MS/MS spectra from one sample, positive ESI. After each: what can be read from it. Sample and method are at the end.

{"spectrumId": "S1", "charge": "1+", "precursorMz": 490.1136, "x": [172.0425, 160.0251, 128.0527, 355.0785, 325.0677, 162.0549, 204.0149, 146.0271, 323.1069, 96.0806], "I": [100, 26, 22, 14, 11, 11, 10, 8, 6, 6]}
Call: Fragments with one fitting formula: 96.0806 C6H10N+. Formula: undetermined. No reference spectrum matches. Retention time: 1.8 min.

{"spectrumId": "S2", "charge": "1+", "precursorMz": 297.0722, "x": [297.0719, 279.0615, 245.0740, 233.0741, 126.0371, 134.0598, 201.1019, 246.0819, 187.0863, 85.0107], "I": [100, 29, 11, 7, 6, 4, 3, 2, 2, 2], "ann": ["precursor", "C13H15N2OS2+ loss of H2O", "C13H13N2OS+ loss of H4OS", "C12H13N2OS+ loss of CH4OS", "C6H8NS+", "C8H8NO+", "C12H13N2O+ loss of CH4OS2", "", "C11H11N2O+", "C4H5S+"]}
Call: Best ion formula, uncertain: C13H17N2O2S2+. (p = 0.61). Retention time: 1.8 min.

{"spectrumId": "S3", "charge": "1+", "precursorMz": 311.0511, "x": [311.0511, 173.0708, 277.0634, 190.0318, 161.0705, 207.0583, 158.0269, 251.1353, 265.0643, 112.0214], "I": [100, 80, 52, 34, 16, 14, 12, 10, 9, 8], "ann": ["precursor", "C10H9N2O+", "C13H13N2O3S+ loss of H2S", "C10H8NOS+", "C9H9N2O+", "C10H11N2OS+", "C6H8NO2S+", "", "C12H13N2O3S+ loss of CH2S", "C5H6NS+"]}
Call: Tentatively O=C(O)C1CSC(C2CSC(c3ccccc3O)=N2)N1 (C13H14N2O3S2, [M+H]+). (p = 0.52). Retention time: 1.8 min.
Structure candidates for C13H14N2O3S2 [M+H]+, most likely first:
- O=C(O)C1CSC(C2CSC(c3ccccc3O)=N2)N1: 52%
- something else: 48%

{"spectrumId": "S4", "charge": "1+", "precursorMz": 283.1106, "x": [283.1105, 233.0741, 251.0845, 265.0999, 190.0319, 175.0866, 134.0597, 231.0581, 233.0513, 265.0458], "I": [100, 84, 57, 40, 23, 21, 17, 4, 4, 3], "ann": ["precursor", "C12H13N2OS+ loss of CH6O2", "C12H15N2O2S+ loss of CH4O", "C13H17N2O2S+ loss of H2O", "C10H8NOS+ loss of C3H11NO2", "C10H11N2O+", "C8H8NO+", "C12H11N2OS+ loss of CH8O2", "", ""]}
Call: Ion C13H19N2O3S+, likely [M+H]+ of C13H18N2O3S; structure open. (p = 0.88). Retention time: 1.9 min.

{"spectrumId": "S5", "charge": "1+", "precursorMz": 391.0997, "x": [121.0283, 168.0146, 134.0269, 192.0652, 224.0375, 136.0424, 149.0232, 176.0706, 341.0628, 206.0269], "I": [100, 69, 46, 35, 13, 12, 12, 11, 8, 7], "ann": ["C7H5O2+", "C4H10NO2S2+", "C4H8NO2S+", "C10H10NO3+", "C10H10NO3S+", "C4H10NO2S+", "C8H5O3+", "C10H10NO2+", "C14H17N2O4S2+ loss of CH6O2", "C10H8NO2S+"]}
Call: Ion C15H23N2O6S2+, likely [M+H]+ of C15H22N2O6S2; structure open. (p = 0.90). Retention time: 2.0 min.

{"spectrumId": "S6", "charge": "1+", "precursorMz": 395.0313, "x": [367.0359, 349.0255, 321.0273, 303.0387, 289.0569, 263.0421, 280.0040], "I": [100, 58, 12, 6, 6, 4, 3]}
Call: Neutral losses: CO to 367.0359, CH2O2 to 349.0255. Candidate ion formulas, none certain: C13H16ClN2O8S+ (score 0.56, explains 100%); C17H12N2NaO6S+ (score 0.11, explains 100%). The first would be C13H15ClN2O8S as [M+H]+. Assuming C13H16ClN2O8S+: fragments: 367.0359 C12H16ClN2O7S+, 349.0255 C12H14ClN2O6S+, 303.0387 C11H12ClN2O6+, 289.0569 C11H14ClN2O5+. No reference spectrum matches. Retention time: 2.1 min.

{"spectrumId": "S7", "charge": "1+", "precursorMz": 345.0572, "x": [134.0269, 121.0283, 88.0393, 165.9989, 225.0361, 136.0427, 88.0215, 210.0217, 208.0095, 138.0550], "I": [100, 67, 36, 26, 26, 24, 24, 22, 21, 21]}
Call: Candidate ion formulas, none certain: C13H17N2O5S2+ (score 0.71, explains 98%). The first would be C13H16N2O5S2 as [M+H]+. Assuming C13H17N2O5S2+: assigned ions: 225.0361 C6H13N2O3S2+, 210.0217 C9H8NO3S+, 208.0095 C6H10NO3S2+, 165.9989 C4H8NO2S2+, 138.0550 C7H8NO2+, 136.0427 C4H10NO2S+, 134.0269 C4H8NO2S+, 121.0283 C7H5O2+, 88.0393 C3H6NO2+, 88.0215 C3H6NS+. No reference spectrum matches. Retention time: 2.1 min.

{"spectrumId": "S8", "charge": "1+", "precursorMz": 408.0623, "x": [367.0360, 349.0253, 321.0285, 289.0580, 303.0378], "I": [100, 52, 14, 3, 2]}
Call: Candidate ion formulas, none certain: C14H19ClN3O7S+ (score 0.15, explains 86%). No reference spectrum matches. Retention time: 2.3 min.

{"spectrumId": "S9", "charge": "1+", "precursorMz": 498.0786, "x": [111.0916, 189.9967, 133.0735, 453.3441, 231.1127, 143.0104, 397.0336, 498.0829, 158.0247, 435.3316], "I": [100, 84, 31, 30, 28, 25, 23, 22, 17, 16], "ann": ["C6H11N2+", "C4H9NNaO2S2+", "C6H10N2Na+", "", "", "C7H4NaO2+", "", "precursor", "C4H9NNaO2S+", ""]}
Call: Ion C18H25N3NaO6S3+, likely [M+Na]+ of C18H25N3O6S3; structure open. Another ion of the same compound would help confirm this. (p = 0.72). Retention time: 2.3 min.

{"spectrumId": "S10", "charge": "1+", "precursorMz": 458.0861, "x": [146.0270, 458.0862, 128.0530, 172.0423, 222.0037, 355.0243, 88.0758, 357.0406, 325.0677, 100.0217], "I": [100, 66, 49, 47, 19, 17, 17, 16, 15, 9], "ann": ["C5H8NO2S+", "precursor", "C6H10NS+", "C7H10NO2S+", "C10H8NOS2+", "C14H15N2O3S3+", "C4H10NO+", "C14H17N2O3S3+", "C14H17N2O3S2+", "C4H6NS+"]}
Call: Best ion formula, uncertain: C18H24N3O5S3+. Another ion of the same compound would help confirm this. (p = 0.77). Retention time: 2.3 min.

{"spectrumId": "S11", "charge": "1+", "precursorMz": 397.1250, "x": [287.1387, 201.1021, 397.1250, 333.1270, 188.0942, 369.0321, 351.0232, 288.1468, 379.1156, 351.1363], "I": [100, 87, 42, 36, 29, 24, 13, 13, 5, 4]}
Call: Candidate ion formulas, none certain: C18H25N2O4S2+ (score 0.37, explains 78%). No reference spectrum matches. Retention time: 2.4 min.

{"spectrumId": "S12", "charge": "1+", "precursorMz": 286.1468, "x": [286.1466, 93.0699, 133.1011, 107.0856, 125.0419, 151.1119, 149.0960, 131.0855, 183.0836, 102.0547], "I": [100, 60, 37, 22, 15, 12, 11, 6, 6, 6], "ann": ["precursor", "C7H9+", "C10H13+", "C8H11+", "C7H9S+", "C10H15O+", "C10H13O+", "C10H11+", "C10H15OS+", "C4H8NO2+"]}
Call: Best ion formula, uncertain: C14H24NO3S+. (p = 0.70). Retention time: 2.4 min.

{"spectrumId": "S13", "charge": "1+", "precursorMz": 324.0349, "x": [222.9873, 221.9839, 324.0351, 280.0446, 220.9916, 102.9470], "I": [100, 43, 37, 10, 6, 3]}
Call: Reads as inorganic or metal-containing ion. (p = 0.80). Retention time: 2.5 min.

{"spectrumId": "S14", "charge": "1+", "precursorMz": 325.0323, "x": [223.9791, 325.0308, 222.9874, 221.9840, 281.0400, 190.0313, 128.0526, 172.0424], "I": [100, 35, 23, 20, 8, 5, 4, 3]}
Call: Reads as inorganic or metal-containing ion. (p = 0.65). Retention time: 2.5 min.

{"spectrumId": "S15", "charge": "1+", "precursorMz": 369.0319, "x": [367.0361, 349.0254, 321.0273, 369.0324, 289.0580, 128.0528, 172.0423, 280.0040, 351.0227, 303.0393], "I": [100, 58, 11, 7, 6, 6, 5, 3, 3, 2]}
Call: Neutral losses: HF to 349.0254, CH4S to 321.0273. Formula: undetermined. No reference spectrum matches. Retention time: 2.5 min.

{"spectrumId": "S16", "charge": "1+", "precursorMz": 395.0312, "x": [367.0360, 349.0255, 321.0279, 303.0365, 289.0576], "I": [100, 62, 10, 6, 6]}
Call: Neutral losses: CO to 367.0360, CH2O2 to 349.0255. Candidate ion formulas, none certain: C13H16ClN2O8S+ (score 0.27, explains 87%). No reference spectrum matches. Retention time: 2.5 min.

{"spectrumId": "S17", "charge": "1+", "precursorMz": 293.0410, "x": [293.0409, 219.9886, 259.0533, 100.0215, 190.0323], "I": [100, 87, 49, 8, 2], "ann": ["precursor", "C10H6NOS2+ loss of C3H7NO", "C13H11N2O2S+ loss of H2S", "C4H6NS+", ""]}
Call: Ion C13H13N2O2S2+, likely [M+H]+ of C13H12N2O2S2; structure open. (p = 0.79). Retention time: 2.6 min.

{"spectrumId": "S18", "charge": "1+", "precursorMz": 236.1124, "x": [159.0651, 101.0598, 102.0631, 117.0545, 223.0260, 229.2599], "I": [100, 18, 16, 3, 3, 3], "ann": ["C7H11O4+ loss of C2H7NO2", "C5H9O2+", "", "", "", ""]}
Call: Likely triacetin, CC(=O)OCC(COC(C)=O)OC(C)=O (C9H14O6, [M+NH4]+). (p = 0.73). Retention time: 2.6 min.
Structure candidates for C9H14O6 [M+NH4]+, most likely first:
- triacetin, CC(=O)OCC(COC(C)=O)OC(C)=O: 73%
- 1,1-diacetyloxypropan-2-yl acetate, CC(=O)OC(C)C(OC(C)=O)OC(C)=O: 6%
- something else: 21%

{"spectrumId": "S19", "charge": "1+", "precursorMz": 305.0410, "x": [100.0215, 305.0406, 206.0270, 178.0320], "I": [100, 67, 40, 4], "ann": ["C4H6NS+", "precursor", "C10H8NO2S+ loss of C4H5NS", "C9H8NOS+"]}
Call: Ion C14H13N2O2S2+, likely [M+H]+ of C14H12N2O2S2; structure open. (p = 0.78). Retention time: 2.6 min.

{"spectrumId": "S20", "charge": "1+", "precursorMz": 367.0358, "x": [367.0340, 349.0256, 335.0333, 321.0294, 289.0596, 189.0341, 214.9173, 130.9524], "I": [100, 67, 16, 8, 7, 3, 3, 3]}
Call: Neutral losses: H2O to 349.0256, CH2O2 to 321.0294. Candidate ion formulas, none certain: C12H16ClN2O7S+ (score 0.21, explains 75%); C15H13Cl2N4O3+ (score 0.12, explains 75%). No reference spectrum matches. Retention time: 2.6 min.

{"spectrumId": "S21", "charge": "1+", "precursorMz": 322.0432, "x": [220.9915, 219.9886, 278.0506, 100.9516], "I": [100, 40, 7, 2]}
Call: Candidate ion formulas, none certain: C9H13N3O8P+ (score 0.17, explains 81%). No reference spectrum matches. Retention time: 2.7 min.

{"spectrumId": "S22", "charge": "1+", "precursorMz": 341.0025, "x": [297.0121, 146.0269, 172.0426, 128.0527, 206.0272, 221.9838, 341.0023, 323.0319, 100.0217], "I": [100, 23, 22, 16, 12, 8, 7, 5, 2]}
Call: Neutral losses: CO2 to 297.0121. Candidate ion formulas, none certain: C14H10N2NaO3S2+ (score 0.09, explains 85%). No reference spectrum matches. Retention time: 2.7 min.

{"spectrumId": "S23", "charge": "1+", "precursorMz": 437.0157, "x": [289.0089, 333.9888, 320.9998, 307.0197, 293.0041, 300.0013, 301.0074, 395.9872, 377.9815, 233.0011], "I": [100, 51, 14, 11, 7, 7, 5, 3, 2, 2], "ann": ["C13H9N2O2S2+", "C12H8N5OS3+", "", "C13H11N2O3S2+", "C12H9N2O3S2+", "", "C9H9N4O4S2+", "", "", ""]}
Call: Best ion formula, uncertain: C15H13N6O4S3+. (p = 0.68). Retention time: 2.7 min.
Structure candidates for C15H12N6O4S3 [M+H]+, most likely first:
- Cn1nnnc1S(=O)(=O)c1ncnc2scc(-c3cccc(S(C)(=O)=O)c3)c12 (in silico): 21%
- something else: 79%

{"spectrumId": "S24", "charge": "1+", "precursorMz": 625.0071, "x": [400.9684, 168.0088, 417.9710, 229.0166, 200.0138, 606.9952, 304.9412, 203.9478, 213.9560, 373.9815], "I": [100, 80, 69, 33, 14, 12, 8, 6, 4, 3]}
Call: Neutral losses: H2O to 606.9952. Candidate ion formulas, none certain: C17H18N2NaO20S+ (score 0.12, explains 100%). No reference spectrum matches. Retention time: 2.8 min.

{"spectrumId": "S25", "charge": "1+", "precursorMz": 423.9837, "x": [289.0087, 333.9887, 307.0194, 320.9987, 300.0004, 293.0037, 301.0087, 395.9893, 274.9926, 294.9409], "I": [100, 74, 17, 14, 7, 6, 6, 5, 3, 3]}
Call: Candidate ion formulas, none certain: C17H15BrNO5S+ (score 0.25, explains 91%). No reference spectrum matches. Retention time: 2.8 min.

{"spectrumId": "S26", "charge": "1+", "precursorMz": 339.0468, "x": [219.9885, 321.0358, 222.0219, 277.0459, 176.0163], "I": [100, 46, 31, 10, 4], "ann": ["C10H6NOS2+", "C14H13N2O3S2+ loss of H2O", "C10H8NO3S+", "C13H13N2OS2+ loss of CH2O3", ""]}
Call: Best ion formula, uncertain: C14H15N2O4S2+. (p = 0.61). Retention time: 2.8 min.

{"spectrumId": "S27", "charge": "1+", "precursorMz": 521.2598, "x": [143.0855, 277.1140, 245.1535, 227.1432, 209.1325, 145.1011, 131.0855, 128.0621, 259.1035, 97.0647], "I": [100, 91, 42, 32, 24, 9, 6, 4, 3, 3], "ann": ["C11H11+", "C9H17N4O6+", "C16H21O2+", "C16H19O+", "C16H17+", "C11H13+", "C10H11+", "", "", ""]}
Call: Best ion formula, uncertain: C25H37N4O8+. (p = 0.85). Retention time: 2.8 min.

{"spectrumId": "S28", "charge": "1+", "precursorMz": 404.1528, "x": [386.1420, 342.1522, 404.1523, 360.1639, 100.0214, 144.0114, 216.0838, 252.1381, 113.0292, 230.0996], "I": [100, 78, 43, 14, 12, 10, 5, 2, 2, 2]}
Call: Neutral losses: H2O to 386.1420, CO2 to 360.1639. Candidate ion formulas, none certain: C21H26NO5S+ (score 0.89, explains 92%). The first would be C21H25NO5S as [M+H]+. Assuming C21H26NO5S+: fragment formulas: 386.1420 C21H24NO4S+, 360.1639 C20H26NO3S+, 342.1522 C20H24NO2S+, 216.0838 C13H14NS+, 144.0114 C5H6NO2S+, 100.0214 C4H6NS+. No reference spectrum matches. Retention time: 2.9 min.

{"spectrumId": "S29", "charge": "1+", "precursorMz": 394.1684, "x": [199.1116, 136.0426, 183.0804, 171.1168, 201.0907, 129.0698, 155.0854, 181.1011, 241.1222, 195.1168], "I": [100, 45, 38, 38, 31, 27, 25, 20, 15, 8], "ann": ["C14H15O+", "C4H10NO2S+", "C13H11O+", "C13H15+", "C13H13O2+", "C10H9+", "C12H11+", "C14H13+", "C16H17O2+", "C15H15+"]}
Call: Ion C20H28NO5S+, likely [M+H]+ of C20H27NO5S; structure open. (p = 0.74). Retention time: 2.9 min.

{"spectrumId": "S30", "charge": "1+", "precursorMz": 396.1840, "x": [183.1168, 136.0426, 85.0285, 141.0698, 155.0855, 243.1379, 117.0698, 159.1169, 396.1837, 143.0855], "I": [100, 62, 44, 41, 33, 16, 11, 11, 7, 6], "ann": ["C14H15+", "C4H10NO2S+", "C4H5O2+", "C11H9+", "C12H11+", "C16H19O2+", "C9H9+", "C12H15+", "precursor", "C11H11+"]}
Call: Best ion formula, uncertain: C20H30NO5S+. (p = 0.60). Retention time: 2.9 min.
Structure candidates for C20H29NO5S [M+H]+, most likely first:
- CC(NC(=O)OC(C)(C)C)c1ccc(COS(C)(=O)=O)cc1C=CC1CC1: 18%
- CSCCC(NC(=O)C=C(C)C=CC1(O)C(C)=CC(=O)CC1(C)C)C(=O)O: 4%
- something else: 78%

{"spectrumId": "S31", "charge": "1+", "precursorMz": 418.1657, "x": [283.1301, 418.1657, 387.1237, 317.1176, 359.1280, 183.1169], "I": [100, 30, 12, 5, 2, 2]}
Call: Neutral losses: CH5N to 387.1237. Formula: undetermined. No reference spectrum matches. Retention time: 2.9 min.

{"spectrumId": "S32", "charge": "1+", "precursorMz": 327.0837, "x": [327.0834, 281.0773, 208.0434, 162.0406, 223.0901, 102.0371, 134.0268, 104.0529, 104.9828, 192.0477], "I": [100, 33, 33, 24, 20, 12, 12, 8, 8, 7], "ann": ["precursor", "C13H17N2OS2+ loss of CH2O2", "C10H10NO2S+", "C6H12NS2+", "C11H15N2OS+ (piece *N(C)CC1CSC(c2ccccc2O)=N1)", "C4H8NS+", "C4H8NO2S+ (piece *N(C)C(CS)C(=O)O)", "C4H10NS+", "C3H5S2+", "C10H10NOS+ (piece *CC1CSC(c2ccccc2O)=N1)"]}
Call: Likely CN(CC1CSC(c2ccccc2O)=N1)C(CS)C(=O)O (C14H18N2O3S2, [M+H]+). Likely class: Carboxylic acids and derivatives. (p = 0.71). Retention time: 3.0 min.
Structure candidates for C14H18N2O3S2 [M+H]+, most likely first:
- CN(CC1CSC(c2ccccc2O)=N1)C(CS)C(=O)O: 71%
- something else: 29%

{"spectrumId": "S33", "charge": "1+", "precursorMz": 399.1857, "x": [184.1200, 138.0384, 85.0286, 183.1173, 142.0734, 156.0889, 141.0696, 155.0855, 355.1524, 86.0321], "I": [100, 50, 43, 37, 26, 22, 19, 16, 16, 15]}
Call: Fragments with one fitting formula: 155.0855 C12H11+, 141.0696 C11H9+, 85.0286 C4H5O2+. Formula: undetermined. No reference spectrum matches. Retention time: 3.0 min.

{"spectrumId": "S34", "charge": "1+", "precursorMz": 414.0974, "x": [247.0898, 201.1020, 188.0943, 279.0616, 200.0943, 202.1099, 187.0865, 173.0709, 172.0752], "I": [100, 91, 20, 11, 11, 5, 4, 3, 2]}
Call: Candidate ion formulas, none certain: C16H20N3O8S+ (score 0.35, explains 100%). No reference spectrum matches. Retention time: 3.0 min.

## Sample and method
Sample origin: Pseudomonas
MS platform: Q Exactive
Study design: Bioactivity-guided fractionation of a crude Pseudomonas extract. The extract was separated by solid-phase extraction steps and numbered fractions, which were analysed by LC-MS/MS.
This injection: fraction: 7
Project: Fractions Pseudomonas
